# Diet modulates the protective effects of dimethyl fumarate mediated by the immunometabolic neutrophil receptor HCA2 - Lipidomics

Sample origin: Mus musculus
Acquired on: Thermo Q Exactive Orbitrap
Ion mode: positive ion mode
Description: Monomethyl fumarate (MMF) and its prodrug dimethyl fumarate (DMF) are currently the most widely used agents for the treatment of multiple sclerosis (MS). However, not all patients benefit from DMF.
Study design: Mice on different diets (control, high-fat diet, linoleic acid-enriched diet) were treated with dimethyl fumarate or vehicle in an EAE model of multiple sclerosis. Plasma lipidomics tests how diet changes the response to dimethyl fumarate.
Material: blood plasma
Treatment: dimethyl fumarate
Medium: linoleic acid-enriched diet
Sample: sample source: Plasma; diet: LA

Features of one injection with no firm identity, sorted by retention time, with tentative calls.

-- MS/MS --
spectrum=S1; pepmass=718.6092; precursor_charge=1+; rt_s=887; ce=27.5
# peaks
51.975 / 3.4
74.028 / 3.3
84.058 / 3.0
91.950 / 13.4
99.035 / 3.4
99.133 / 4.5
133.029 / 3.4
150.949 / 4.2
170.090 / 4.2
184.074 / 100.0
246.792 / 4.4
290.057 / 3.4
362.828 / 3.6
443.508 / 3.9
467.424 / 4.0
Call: Best ion formula, uncertain: C41H85NO6P+. This scan alone may not settle the call.
Assigned peaks: 184.074: C5H15NO4P+

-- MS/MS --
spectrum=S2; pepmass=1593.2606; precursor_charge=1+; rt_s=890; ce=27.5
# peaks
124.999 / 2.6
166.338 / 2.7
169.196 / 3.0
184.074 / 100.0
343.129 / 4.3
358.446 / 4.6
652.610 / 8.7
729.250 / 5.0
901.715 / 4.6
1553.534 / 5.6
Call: Lipid PC 36:1 (C44H86NO8P, [2M+NH4]+); chains and positions are not fixed. This ion alone may not settle the call.

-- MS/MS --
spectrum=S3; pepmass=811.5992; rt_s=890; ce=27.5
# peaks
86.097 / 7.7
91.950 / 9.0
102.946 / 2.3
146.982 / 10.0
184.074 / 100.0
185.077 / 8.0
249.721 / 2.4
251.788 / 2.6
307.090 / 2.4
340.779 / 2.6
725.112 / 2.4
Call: A weak lead: PC 38:4, C46H84NO8P, [M+H]+. The selected precursor is its M+1 isotope peak.

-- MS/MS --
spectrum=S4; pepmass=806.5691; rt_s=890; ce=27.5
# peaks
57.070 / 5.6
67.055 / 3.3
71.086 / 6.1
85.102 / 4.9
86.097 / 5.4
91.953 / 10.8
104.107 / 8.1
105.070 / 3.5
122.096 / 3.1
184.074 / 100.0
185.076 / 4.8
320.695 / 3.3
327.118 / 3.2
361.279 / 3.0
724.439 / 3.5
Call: Likely formula C46H80NO8P ([M+H]+, ion C46H81NO8P+). Class: Glycerophospholipids. The spectrum may be mixed.
Assigned peaks: 184.074: C5H15NO4P+ | 104.107: C5H14NO+ | 86.097: C5H12N+ | 85.102: C6H13+ | 71.086: C5H11+ | 57.070: C4H9+

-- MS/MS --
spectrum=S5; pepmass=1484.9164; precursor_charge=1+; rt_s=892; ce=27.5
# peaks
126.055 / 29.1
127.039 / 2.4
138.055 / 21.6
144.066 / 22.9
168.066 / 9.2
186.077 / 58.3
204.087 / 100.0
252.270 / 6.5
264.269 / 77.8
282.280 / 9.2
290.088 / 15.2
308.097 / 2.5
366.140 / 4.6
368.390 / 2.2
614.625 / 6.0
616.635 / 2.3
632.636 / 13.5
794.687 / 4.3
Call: [M+H]+ of C73H133N3O27; a weak lead is CCCCCCCCCCCCCC=CC(O)C(COC1OC(CO)C(OC2OC(CO)C(OC3OC(CO)C(O)C(O)C3NC(C)=O)C(OC3(C(=O)O)CC(O)C(NC(=O)CO)C(C(O)C(O)CO)O3)C2O)C(O)C1O)NC(=O)CCCCCCCCCCCCCCCCCCCCCCC or something close to it.
Assigned peaks: 366.140: C14H24NO10+ | 290.088: C11H16NO8+ | 282.280: C18H36NO+ | 264.269: C18H34N+ | 252.270: C17H34N+ | 204.087: C8H14NO5+ | 186.077: C8H12NO4+ | 168.066: C8H10NO3+ | 144.066: C6H10NO3+ | 138.055: C7H8NO2+ | 126.055: C6H8NO2+
Ranked candidates for C73H133N3O27 [M+H]+: CCCCCCCCCCCCCC=CC(O)C(COC1OC(CO)C(OC2OC(CO)C(OC3OC(CO)C(O)C(O)C3NC(C)=O)C(OC3(C(=O)O)CC(O)C(NC(=O)CO)C(C(O)C(O)CO)O3)C2O)C(O)C1O)NC(=O)CCCCCCCCCCCCCCCCCCCCCCC 0.56 | something else 0.44

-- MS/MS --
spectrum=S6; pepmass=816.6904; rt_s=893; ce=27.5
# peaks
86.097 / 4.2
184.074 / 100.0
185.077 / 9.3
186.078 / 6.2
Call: Best ion formula, uncertain: C46H95N3O6P+. This ion alone may not settle the call. The spectrum may be mixed.
Assigned peaks: 184.074: C5H15NO4P+ | 86.097: C5H12N+

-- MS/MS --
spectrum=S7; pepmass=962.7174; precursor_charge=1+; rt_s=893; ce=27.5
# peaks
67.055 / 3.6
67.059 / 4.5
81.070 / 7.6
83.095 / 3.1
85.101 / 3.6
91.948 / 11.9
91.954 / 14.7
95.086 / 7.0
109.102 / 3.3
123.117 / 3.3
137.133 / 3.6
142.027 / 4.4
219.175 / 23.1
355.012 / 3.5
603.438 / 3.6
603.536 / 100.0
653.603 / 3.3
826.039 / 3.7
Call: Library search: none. No confident formula. Fragments with one fitting formula: 95.086 C7H11+, 81.070 C6H9+.

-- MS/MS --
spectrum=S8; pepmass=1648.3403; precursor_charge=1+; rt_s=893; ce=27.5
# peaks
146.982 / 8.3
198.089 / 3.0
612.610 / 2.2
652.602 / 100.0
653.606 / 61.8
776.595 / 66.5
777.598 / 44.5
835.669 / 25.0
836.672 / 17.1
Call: Composition C94H186N4NaO12P2+; not identified further. This ion alone may not settle the call. Some main peaks are unassigned, so the spectrum may be mixed.
